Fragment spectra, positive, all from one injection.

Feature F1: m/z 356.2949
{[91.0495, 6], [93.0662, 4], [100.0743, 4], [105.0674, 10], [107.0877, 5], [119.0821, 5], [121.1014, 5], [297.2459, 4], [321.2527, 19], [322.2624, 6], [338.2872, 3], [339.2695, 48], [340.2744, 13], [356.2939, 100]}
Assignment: Best ion formula, uncertain: C24H38NO+. Estimated probability 0.75. RT 17.7 min.
Peak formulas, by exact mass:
356.2939 C24H38NO+ precursor
339.2695 C24H35O+
321.2527 C24H33+
121.1014 C9H13+
100.0743 C5H10NO+

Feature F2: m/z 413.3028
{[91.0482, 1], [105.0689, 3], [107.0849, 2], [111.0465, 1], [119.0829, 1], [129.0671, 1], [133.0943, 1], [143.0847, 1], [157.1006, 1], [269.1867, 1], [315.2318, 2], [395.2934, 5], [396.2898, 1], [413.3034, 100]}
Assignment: Best ion formula, uncertain: C27H41O3+. Estimated probability 0.87. RT 17.8 min.
Possible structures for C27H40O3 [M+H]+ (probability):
0.38 Calcipotriol, C=C1C(=CC=C2CCCC3(C)C2CCC3C(C)C=CC(O)C2CC2)CC(O)CC1O
0.03 C=C1C(=CC=C2CCCC3(C)C2CCC3C(C)C2=CC2O)CC(O)(CCC)CC1O
0.03 Delta(1),Delta(7)-dafachronic acid, CC(CCCC(C)C1CCC2C3=CCC4CC(=O)C=CC4(C)C3CCC21C)C(=O)O
0.56 something else
Peak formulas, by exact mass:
413.3034 C27H41O3+ precursor
395.2934 C27H39O2+
315.2318 C21H31O2+
269.1867 C19H25O+
157.1006 C12H13+
143.0847 C11H11+
107.0849 C8H11+
105.0689 C8H9+

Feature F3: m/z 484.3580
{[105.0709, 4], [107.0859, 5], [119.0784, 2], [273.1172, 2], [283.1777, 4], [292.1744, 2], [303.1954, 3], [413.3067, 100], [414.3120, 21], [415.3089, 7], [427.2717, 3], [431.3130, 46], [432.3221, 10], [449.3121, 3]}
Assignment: [M+NH4]+ of C27H46O6; probably CC(CCCC(CO)C(=O)O)C1CCC2C3C(O)CC4CC(O)CCC4(C)C3CC(O)C12C or a near isomer. This scan alone may not settle the call. Estimated probability 0.78. RT 17.9 min.
Possible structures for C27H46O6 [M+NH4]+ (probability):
0.24 CC(CCC(O)C(C)C(=O)O)C1CCC2C3C(O)CC4CC(O)CCC4(C)C3CC(O)C12C
0.07 CC(CCCC(C)(O)C(=O)O)C1CCC2C3C(O)CC4CC(O)CCC4(C)C3CC(O)C12C
0.06 CC(CC(O)CC(C)C1CCC2C3C(O)CC4CC(O)CCC4(C)C3CC(O)C12C)C(=O)O
0.06 CC(CCCC(C)C1CCC2C3C(O)C(O)C4CC(O)CCC4(C)C3CC(O)C12C)C(=O)O
0.04 CC(CCCC(CO)C(=O)O)C1CCC2C3C(O)CC4CC(O)CCC4(C)C3CC(O)C12C
0.53 something else
Peak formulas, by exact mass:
431.3130 C27H43O4+
413.3067 C27H41O3+
107.0859 C8H11+
105.0709 C8H9+

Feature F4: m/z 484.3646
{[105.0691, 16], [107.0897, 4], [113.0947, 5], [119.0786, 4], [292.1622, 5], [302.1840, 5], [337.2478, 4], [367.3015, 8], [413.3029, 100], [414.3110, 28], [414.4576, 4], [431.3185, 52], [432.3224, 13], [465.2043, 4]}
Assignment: [M+NH4]+ of C27H46O6; probably CC(CCCC(CO)C(=O)O)C1CCC2C3C(O)CC4CC(O)CCC4(C)C3CC(O)C12C or a near isomer. Estimated probability 0.80. RT 17.9 min.
Possible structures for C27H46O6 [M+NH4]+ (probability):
0.29 CC(CCC(O)C(C)C(=O)O)C1CCC2C3C(O)CC4CC(O)CCC4(C)C3CC(O)C12C
0.09 CC(CCCC(C)(O)C(=O)O)C1CCC2C3C(O)CC4CC(O)CCC4(C)C3CC(O)C12C
0.08 CC(CC(O)CC(C)C1CCC2C3C(O)CC4CC(O)CCC4(C)C3CC(O)C12C)C(=O)O
0.07 CC(CCCC(C)C1CCC2C3C(O)C(O)C4CC(O)CCC4(C)C3CC(O)C12C)C(=O)O
0.05 CC(CCCC(CO)C(=O)O)C1CCC2C3C(O)CC4CC(O)CCC4(C)C3CC(O)C12C
0.42 something else
Peak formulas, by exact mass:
431.3185 C27H43O4+
413.3029 C27H41O3+
367.3015 C26H39O+
113.0947 C7H13O+
105.0691 C8H9+

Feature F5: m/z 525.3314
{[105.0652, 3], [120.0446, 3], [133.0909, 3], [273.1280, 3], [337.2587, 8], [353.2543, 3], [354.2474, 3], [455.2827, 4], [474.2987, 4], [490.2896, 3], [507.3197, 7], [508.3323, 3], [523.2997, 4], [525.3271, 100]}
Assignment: Neutral losses: H2O to 507.3197, H2O + NH3 to 490.2896. No confident formula. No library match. RT 17.9 min.

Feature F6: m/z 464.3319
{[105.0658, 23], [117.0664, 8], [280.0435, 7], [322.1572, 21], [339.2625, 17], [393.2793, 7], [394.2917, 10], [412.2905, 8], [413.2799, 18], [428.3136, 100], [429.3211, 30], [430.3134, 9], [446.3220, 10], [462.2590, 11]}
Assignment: Best ion formula, uncertain: C27H46NO5+. This scan alone may not settle the call. Estimated probability 0.68. RT 18.1 min.
Peak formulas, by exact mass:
446.3220 C27H44NO4+
428.3136 C27H42NO3+
394.2917 C23H40NO4+
393.2793 C27H37O2+

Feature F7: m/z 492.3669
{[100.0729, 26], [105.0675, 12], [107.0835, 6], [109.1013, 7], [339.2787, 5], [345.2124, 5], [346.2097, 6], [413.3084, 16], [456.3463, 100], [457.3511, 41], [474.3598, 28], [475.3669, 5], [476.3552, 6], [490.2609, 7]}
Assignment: C29H50NO5+; most likely C29H49NO5 as [M+H]+. No structure assigned. Estimated probability 0.83. RT 18.1 min.
Possible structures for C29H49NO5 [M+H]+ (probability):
0.06 CC(CCC(=O)NCCCCC(=O)O)C1CCC2C3CC(O)C4CC(O)CCC4(C)C3CCC12C (in silico)
0.04 Val-UDCA, CC(C)C(NC(=O)CCC(C)C1CCC2C3C(O)CC4CC(O)CCC4(C)C3CCC12C)C(=O)O
0.90 something else
Peak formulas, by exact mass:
474.3598 C29H48NO4+
456.3463 C29H46NO3+
109.1013 C8H13+
107.0835 C8H11+
105.0675 C8H9+

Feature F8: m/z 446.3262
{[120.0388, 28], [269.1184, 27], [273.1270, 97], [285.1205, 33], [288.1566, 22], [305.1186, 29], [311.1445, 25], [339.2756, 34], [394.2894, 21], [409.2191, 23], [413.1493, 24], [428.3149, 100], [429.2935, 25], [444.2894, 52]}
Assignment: Best ion formula, uncertain: C27H44NO4+. Some main peaks are unassigned, so the spectrum may be mixed. RT 18.3 min.

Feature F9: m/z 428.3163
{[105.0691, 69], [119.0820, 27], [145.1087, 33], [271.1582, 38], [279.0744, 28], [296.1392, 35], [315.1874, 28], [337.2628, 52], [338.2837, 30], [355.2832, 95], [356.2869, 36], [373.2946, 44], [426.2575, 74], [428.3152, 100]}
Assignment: Best ion formula, uncertain: C27H42NO3+. This ion alone may not settle the call. Some main peaks are unassigned, so the spectrum may be mixed. RT 18.3 min.

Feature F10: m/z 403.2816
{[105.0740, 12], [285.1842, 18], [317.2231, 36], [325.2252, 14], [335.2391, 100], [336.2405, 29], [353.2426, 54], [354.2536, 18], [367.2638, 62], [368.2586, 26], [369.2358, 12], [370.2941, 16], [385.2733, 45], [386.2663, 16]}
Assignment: Best ion formula, uncertain: C25H39O4+. This scan alone may not settle the call. Estimated probability 0.79. RT 18.6 min.
Peak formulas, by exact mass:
385.2733 C25H37O3+
367.2638 C25H35O2+
353.2426 C24H33O2+
335.2391 C24H31O+
317.2231 C24H29+
285.1842 C19H25O2+

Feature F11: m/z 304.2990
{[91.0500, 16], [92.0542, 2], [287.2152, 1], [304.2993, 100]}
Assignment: Best ion formula, uncertain: C21H38N+. This scan alone may not settle the call. RT 18.7 min.

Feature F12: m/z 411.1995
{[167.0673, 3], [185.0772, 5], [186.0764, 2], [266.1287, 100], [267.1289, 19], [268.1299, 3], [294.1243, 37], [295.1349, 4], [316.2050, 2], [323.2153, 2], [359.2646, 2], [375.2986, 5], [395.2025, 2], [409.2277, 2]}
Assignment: [M+H]+ of C22H26N4O4; probably CC(C)C(NC(=O)C(NC(=O)c1cc2c(cn1)[nH]c1ccccc12)C(C)C)C(=O)O or a near isomer. Estimated probability 0.71. RT 18.8 min.
Possible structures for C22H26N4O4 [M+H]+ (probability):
0.71 CC(C)C(NC(=O)C(NC(=O)c1cc2c(cn1)[nH]c1ccccc12)C(C)C)C(=O)O
0.29 something else
Peak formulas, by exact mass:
294.1243 C17H16N3O2+
266.1287 C16H16N3O+

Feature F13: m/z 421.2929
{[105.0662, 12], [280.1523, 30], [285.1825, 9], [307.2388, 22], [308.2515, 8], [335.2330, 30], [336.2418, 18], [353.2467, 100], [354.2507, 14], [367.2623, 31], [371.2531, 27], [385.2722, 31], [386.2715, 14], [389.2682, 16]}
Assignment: [M+H]+ of C25H40O5; a weak lead is COC(=O)CCC(C)C1CCC2C3C(O)CC4CC(O)CCC4(C)C3CC(=O)C12C or something close to it. Estimated probability 0.61. RT 18.9 min.
Possible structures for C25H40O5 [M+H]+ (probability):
0.37 COC(=O)CCC(C)C1CCC2C3C(O)CC4CC(O)CCC4(C)C3CC(=O)C12C
0.07 COC(=O)CCC(C)C1CCC2C3CCC4CC(O)CCC4(C)C3C(O)C(=O)C12C
0.56 something else
Peak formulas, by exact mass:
389.2682 C24H37O4+
385.2722 C25H37O3+
371.2531 C24H35O3+
367.2623 C25H35O2+
353.2467 C24H33O2+
335.2330 C24H31O+
307.2388 C23H31+

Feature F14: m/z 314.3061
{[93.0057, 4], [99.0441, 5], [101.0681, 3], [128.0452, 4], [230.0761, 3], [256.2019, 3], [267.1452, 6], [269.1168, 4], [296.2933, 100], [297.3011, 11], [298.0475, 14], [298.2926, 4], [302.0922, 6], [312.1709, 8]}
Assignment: C19H40NO2+; most likely C19H39NO2 as [M+H]+. No structure assigned. Estimated probability 0.73. RT 19.1 min.
Peak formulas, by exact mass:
296.2933 C19H38NO+
99.0441 C5H7O2+

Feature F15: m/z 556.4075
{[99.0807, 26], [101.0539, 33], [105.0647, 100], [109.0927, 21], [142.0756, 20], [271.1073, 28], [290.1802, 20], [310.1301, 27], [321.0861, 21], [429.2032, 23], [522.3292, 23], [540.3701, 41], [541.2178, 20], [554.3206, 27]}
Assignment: No confident formula. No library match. RT 19.1 min.

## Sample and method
Source: Bacteria (unidentified marine isolate)
MS platform: micrOTOF-Q II
Insecticidal activity class: C
Material: bacterial culture extract
Method: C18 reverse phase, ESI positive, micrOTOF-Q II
Extract: ethyl acetate
Medium: A1 liquid medium
Title: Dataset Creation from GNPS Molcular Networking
